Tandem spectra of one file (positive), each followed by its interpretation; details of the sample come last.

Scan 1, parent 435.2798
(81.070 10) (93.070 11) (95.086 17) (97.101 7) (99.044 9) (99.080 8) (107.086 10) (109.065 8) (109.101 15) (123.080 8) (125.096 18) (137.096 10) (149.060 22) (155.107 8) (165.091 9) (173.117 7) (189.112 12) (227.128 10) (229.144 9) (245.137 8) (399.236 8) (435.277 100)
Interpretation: Low-mass fragments fit 109.101 C8H13+, 107.086 C8H11+, 97.101 C7H13+, 95.086 C7H11+, 93.070 C7H9+, 81.070 C6H9+. No formula scored well. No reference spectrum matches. Retention 3.4 min.

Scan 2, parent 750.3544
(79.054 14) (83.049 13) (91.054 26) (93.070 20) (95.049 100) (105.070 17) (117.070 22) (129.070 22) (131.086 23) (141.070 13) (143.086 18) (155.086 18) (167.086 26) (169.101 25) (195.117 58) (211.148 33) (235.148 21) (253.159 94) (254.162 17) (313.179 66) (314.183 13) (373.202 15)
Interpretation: Likely formula C34H52O17 ([M+NH4]+, ion C34H56NO17+). Retention 3.4 min.
Annotated peaks: m/z 79.054 C6H7+; m/z 83.049 C5H7O+; m/z 91.054 C7H7+; m/z 93.070 C7H9+; m/z 95.049 C6H7O+; m/z 105.070 C8H9+; m/z 117.070 C9H9+; m/z 129.070 C10H9+; m/z 131.086 C10H11+; m/z 141.070 C11H9+; m/z 143.086 C11H11+; m/z 155.086 C12H11+; m/z 167.086 C13H11+; m/z 169.101 C13H13+; m/z 195.117 C15H15+; m/z 211.148 C16H19+; m/z 235.148 C18H19+; m/z 253.159 C18H21O+; m/z 313.179 C20H25O3+; m/z 373.202 C22H29O5+

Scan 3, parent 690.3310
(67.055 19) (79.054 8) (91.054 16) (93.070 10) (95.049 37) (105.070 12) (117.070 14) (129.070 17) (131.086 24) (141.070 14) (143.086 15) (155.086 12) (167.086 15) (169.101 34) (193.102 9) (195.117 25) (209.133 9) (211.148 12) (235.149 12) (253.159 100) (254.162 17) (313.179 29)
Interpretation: Likely formula C32H48O15 ([M+NH4]+, ion C32H52NO15+). Retention 3.4 min.
Annotated peaks: m/z 67.055 C5H7+; m/z 79.054 C6H7+; m/z 91.054 C7H7+; m/z 93.070 C7H9+; m/z 95.049 C6H7O+; m/z 105.070 C8H9+; m/z 117.070 C9H9+; m/z 129.070 C10H9+; m/z 131.086 C10H11+; m/z 141.070 C11H9+; m/z 143.086 C11H11+; m/z 155.086 C12H11+; m/z 167.086 C13H11+; m/z 169.101 C13H13+; m/z 193.102 C15H13+; m/z 195.117 C15H15+; m/z 209.133 C16H17+; m/z 211.148 C16H19+; m/z 235.149 C18H19+; m/z 253.159 C18H21O+; m/z 313.179 C20H25O3+

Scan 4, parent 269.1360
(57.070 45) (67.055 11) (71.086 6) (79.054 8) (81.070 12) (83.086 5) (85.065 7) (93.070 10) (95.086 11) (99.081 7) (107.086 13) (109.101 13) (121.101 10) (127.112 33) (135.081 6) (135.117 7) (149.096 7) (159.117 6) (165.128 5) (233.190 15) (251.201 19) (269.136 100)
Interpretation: Ion formula probably C12H22NaO5+. Retention 3.4 min.
Annotated peaks: m/z 57.070 C4H9+; m/z 67.055 C5H7+; m/z 71.086 C5H11+; m/z 79.054 C6H7+; m/z 81.070 C6H9+; m/z 83.086 C6H11+; m/z 85.065 C5H9O+; m/z 93.070 C7H9+; m/z 95.086 C7H11+; m/z 99.081 C6H11O+; m/z 107.086 C8H11+; m/z 109.101 C8H13+; m/z 121.101 C9H13+; m/z 127.112 C8H15O+; m/z 135.081 C9H11O+; m/z 135.117 C10H15+; m/z 149.096 C10H13O+; m/z 165.128 C11H17O+; m/z 269.136 C12H22NaO5+ (precursor)

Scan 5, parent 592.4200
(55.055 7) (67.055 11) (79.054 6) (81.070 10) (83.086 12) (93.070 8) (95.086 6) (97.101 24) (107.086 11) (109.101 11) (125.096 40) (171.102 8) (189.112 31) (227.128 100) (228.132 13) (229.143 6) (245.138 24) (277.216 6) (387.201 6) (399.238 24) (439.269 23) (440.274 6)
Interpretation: Low-mass fragments fit 109.101 C8H13+, 107.086 C8H11+, 97.101 C7H13+, 95.086 C7H11+, 93.070 C7H9+, 83.086 C6H11+, 81.070 C6H9+, 79.054 C6H7+, 67.055 C5H7+, 55.055 C4H7+. Candidate ion formulas, none certain: C34H58NO7+ (92% of fragment height). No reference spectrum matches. Retention 3.4 min.

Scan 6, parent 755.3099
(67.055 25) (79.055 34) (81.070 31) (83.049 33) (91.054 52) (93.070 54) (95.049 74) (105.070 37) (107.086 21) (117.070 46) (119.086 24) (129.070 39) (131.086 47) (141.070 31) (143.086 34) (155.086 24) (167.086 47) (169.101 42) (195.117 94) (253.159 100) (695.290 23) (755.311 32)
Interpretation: Ion formula probably C34H52NaO17+. Another ion of the same compound would help confirm this. Retention 3.4 min.
Annotated peaks: m/z 67.055 C5H7+; m/z 79.055 C6H7+; m/z 81.070 C6H9+; m/z 83.049 C5H7O+; m/z 91.054 C7H7+; m/z 93.070 C7H9+; m/z 95.049 C6H7O+; m/z 105.070 C8H9+; m/z 107.086 C8H11+; m/z 117.070 C9H9+; m/z 119.086 C9H11+; m/z 129.070 C10H9+; m/z 131.086 C10H11+; m/z 141.070 C11H9+; m/z 143.086 C11H11+; m/z 155.086 C12H11+; m/z 167.086 C13H11+; m/z 169.101 C13H13+; m/z 195.117 C15H15+; m/z 695.290 C32H48NaO15+ loss of C2H4O2; m/z 755.311 C34H52NaO17+ (precursor)

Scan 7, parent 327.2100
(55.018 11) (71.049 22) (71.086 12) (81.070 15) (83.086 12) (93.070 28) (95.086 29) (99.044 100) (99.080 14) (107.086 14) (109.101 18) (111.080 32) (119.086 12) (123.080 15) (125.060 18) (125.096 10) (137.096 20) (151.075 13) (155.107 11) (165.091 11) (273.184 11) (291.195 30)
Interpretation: Low-mass fragments fit 119.086 C9H11+, 109.101 C8H13+, 107.086 C8H11+, 95.086 C7H11+, 93.070 C7H9+, 83.086 C6H11+, 81.070 C6H9+, 71.086 C5H11+, 55.018 C3H3O+. Candidate ion formulas, none certain: C17H31N2O2S+ (94% of fragment height). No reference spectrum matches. Retention 3.4 min.

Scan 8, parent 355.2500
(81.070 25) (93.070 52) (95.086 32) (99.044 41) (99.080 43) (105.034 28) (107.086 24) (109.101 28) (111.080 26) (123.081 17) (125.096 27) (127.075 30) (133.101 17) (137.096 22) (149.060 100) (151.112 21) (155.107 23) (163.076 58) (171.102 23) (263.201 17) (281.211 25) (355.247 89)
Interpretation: Ion formula probably C20H35O5+. This scan alone may not settle the call. Retention 3.4 min.
Annotated peaks: m/z 81.070 C6H9+; m/z 93.070 C7H9+; m/z 95.086 C7H11+; m/z 99.044 C5H7O2+; m/z 99.080 C6H11O+; m/z 105.034 C7H5O+; m/z 107.086 C8H11+; m/z 109.101 C8H13+; m/z 111.080 C7H11O+; m/z 125.096 C8H13O+; m/z 127.075 C7H11O2+; m/z 133.101 C10H13+; m/z 137.096 C9H13O+; m/z 149.060 C9H9O2+; m/z 151.112 C10H15O+; m/z 155.107 C9H15O2+; m/z 163.076 C10H11O2+; m/z 171.102 C9H15O3+; m/z 263.201 C17H27O2+ loss of C3H8O3; m/z 281.211 C17H29O3+ loss of C3H6O2; m/z 355.247 C20H35O5+ (precursor)

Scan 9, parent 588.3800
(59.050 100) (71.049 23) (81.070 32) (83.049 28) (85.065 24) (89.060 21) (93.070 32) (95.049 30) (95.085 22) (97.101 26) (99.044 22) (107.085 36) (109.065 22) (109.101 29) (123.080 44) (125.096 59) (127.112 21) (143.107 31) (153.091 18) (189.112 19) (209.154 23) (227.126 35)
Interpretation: Likely formula C30H50O10 ([M+NH4]+, ion C30H54NO10+). This scan alone may not settle the call. Retention 3.4 min.
Annotated peaks: m/z 59.050 C3H7O+; m/z 71.049 C4H7O+; m/z 81.070 C6H9+; m/z 83.049 C5H7O+; m/z 85.065 C5H9O+; m/z 89.060 C4H9O2+; m/z 93.070 C7H9+; m/z 95.049 C6H7O+; m/z 95.085 C7H11+; m/z 97.101 C7H13+; m/z 99.044 C5H7O2+; m/z 107.085 C8H11+; m/z 109.065 C7H9O+; m/z 109.101 C8H13+; m/z 125.096 C8H13O+; m/z 127.112 C8H15O+; m/z 143.107 C8H15O2+; m/z 153.091 C9H13O2+; m/z 189.112 C9H17O4+; m/z 209.154 C13H21O2+; m/z 227.126 C12H19O4+

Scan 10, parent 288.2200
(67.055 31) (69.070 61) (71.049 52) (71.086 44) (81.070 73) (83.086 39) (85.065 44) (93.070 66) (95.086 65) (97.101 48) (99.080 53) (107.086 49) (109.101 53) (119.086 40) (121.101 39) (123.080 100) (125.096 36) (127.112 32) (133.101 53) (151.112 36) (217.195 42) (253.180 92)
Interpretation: Low-mass fragments fit 109.101 C8H13+, 97.101 C7H13+, 95.086 C7H11+, 83.086 C6H11+, 81.070 C6H9+, 71.086 C5H11+, 69.070 C5H9+, 67.055 C5H7+. No formula scored well. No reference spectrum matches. Retention 3.4 min.

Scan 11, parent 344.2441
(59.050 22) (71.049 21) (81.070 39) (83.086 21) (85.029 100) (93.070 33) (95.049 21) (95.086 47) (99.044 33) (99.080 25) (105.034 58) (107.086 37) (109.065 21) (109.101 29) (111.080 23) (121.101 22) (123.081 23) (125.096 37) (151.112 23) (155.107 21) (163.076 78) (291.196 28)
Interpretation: Ion formula probably C18H34NO5+. Retention 3.4 min.
Annotated peaks: m/z 59.050 C3H7O+; m/z 71.049 C4H7O+; m/z 81.070 C6H9+; m/z 83.086 C6H11+; m/z 85.029 C4H5O2+; m/z 93.070 C7H9+; m/z 95.049 C6H7O+; m/z 95.086 C7H11+; m/z 99.044 C5H7O2+; m/z 99.080 C6H11O+; m/z 105.034 C7H5O+; m/z 107.086 C8H11+; m/z 109.065 C7H9O+; m/z 109.101 C8H13+; m/z 111.080 C7H11O+; m/z 121.101 C9H13+; m/z 125.096 C8H13O+; m/z 151.112 C10H15O+; m/z 155.107 C9H15O2+; m/z 163.076 C10H11O2+; m/z 291.196 C18H27O3+ loss of 2 H2O + NH3

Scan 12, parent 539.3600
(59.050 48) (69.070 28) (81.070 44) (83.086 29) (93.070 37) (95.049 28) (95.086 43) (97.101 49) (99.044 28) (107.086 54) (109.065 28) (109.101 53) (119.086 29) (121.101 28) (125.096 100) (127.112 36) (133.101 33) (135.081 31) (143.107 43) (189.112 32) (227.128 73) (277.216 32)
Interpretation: Ion formula probably C30H51O8+. Retention 3.4 min.
Annotated peaks: m/z 59.050 C3H7O+; m/z 69.070 C5H9+; m/z 81.070 C6H9+; m/z 83.086 C6H11+; m/z 93.070 C7H9+; m/z 95.049 C6H7O+; m/z 95.086 C7H11+; m/z 97.101 C7H13+; m/z 99.044 C5H7O2+; m/z 107.086 C8H11+; m/z 109.065 C7H9O+; m/z 109.101 C8H13+; m/z 119.086 C9H11+; m/z 121.101 C9H13+; m/z 125.096 C8H13O+; m/z 127.112 C8H15O+; m/z 133.101 C10H13+; m/z 135.081 C9H11O+; m/z 143.107 C8H15O2+; m/z 189.112 C9H17O4+; m/z 227.128 C12H19O4+; m/z 277.216 C18H29O2+

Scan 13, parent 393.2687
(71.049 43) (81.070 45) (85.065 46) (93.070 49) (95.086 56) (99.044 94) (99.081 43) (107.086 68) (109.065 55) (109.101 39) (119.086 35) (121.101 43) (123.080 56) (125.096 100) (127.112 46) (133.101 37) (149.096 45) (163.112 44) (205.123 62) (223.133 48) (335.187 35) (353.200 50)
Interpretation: Low-mass fragments fit 121.101 C9H13+, 119.086 C9H11+, 109.101 C8H13+, 107.086 C8H11+, 95.086 C7H11+, 93.070 C7H9+, 81.070 C6H9+. No formula scored well. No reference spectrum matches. Retention 3.4 min.

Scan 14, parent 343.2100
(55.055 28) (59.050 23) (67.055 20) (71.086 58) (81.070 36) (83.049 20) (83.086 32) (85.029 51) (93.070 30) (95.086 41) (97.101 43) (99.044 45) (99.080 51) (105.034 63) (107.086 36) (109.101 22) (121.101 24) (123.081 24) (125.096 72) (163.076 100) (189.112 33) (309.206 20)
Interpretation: Ion formula probably C18H31O6+. This scan alone may not settle the call. Retention 3.4 min.
Annotated peaks: m/z 55.055 C4H7+; m/z 59.050 C3H7O+; m/z 67.055 C5H7+; m/z 71.086 C5H11+; m/z 81.070 C6H9+; m/z 83.049 C5H7O+; m/z 83.086 C6H11+; m/z 85.029 C4H5O2+; m/z 93.070 C7H9+; m/z 95.086 C7H11+; m/z 97.101 C7H13+; m/z 99.044 C5H7O2+; m/z 99.080 C6H11O+; m/z 105.034 C7H5O+; m/z 107.086 C8H11+; m/z 109.101 C8H13+; m/z 121.101 C9H13+; m/z 125.096 C8H13O+; m/z 163.076 C10H11O2+; m/z 189.112 C9H17O4+

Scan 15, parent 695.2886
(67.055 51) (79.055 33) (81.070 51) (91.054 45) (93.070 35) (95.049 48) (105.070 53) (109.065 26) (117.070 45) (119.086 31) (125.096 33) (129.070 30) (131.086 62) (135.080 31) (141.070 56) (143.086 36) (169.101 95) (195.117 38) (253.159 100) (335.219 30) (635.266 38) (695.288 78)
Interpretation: Likely formula C32H48O15 ([M+Na]+, ion C32H48NaO15+). Another ion of the same compound would help confirm this. Retention 3.4 min.
Annotated peaks: m/z 67.055 C5H7+; m/z 79.055 C6H7+; m/z 81.070 C6H9+; m/z 91.054 C7H7+; m/z 93.070 C7H9+; m/z 95.049 C6H7O+; m/z 105.070 C8H9+; m/z 109.065 C7H9O+; m/z 117.070 C9H9+; m/z 119.086 C9H11+; m/z 125.096 C8H13O+; m/z 129.070 C10H9+; m/z 131.086 C10H11+; m/z 135.080 C9H11O+; m/z 141.070 C11H9+; m/z 143.086 C11H11+; m/z 169.101 C13H13+; m/z 195.117 C15H15+; m/z 635.266 C30H44NaO13+ loss of C2H4O2; m/z 695.288 C32H48NaO15+ (precursor)

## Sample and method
Sample origin: Homo sapiens
Acquired on: Q Exactive
Study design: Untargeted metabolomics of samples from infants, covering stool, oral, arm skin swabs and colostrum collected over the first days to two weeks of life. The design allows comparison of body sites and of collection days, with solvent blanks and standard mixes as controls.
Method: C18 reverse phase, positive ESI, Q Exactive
Extract: ethanol-water (9:1)
Time: day 3
Material: oral cavity swab
Tags: SEED, untargeted metabolomics, fecal
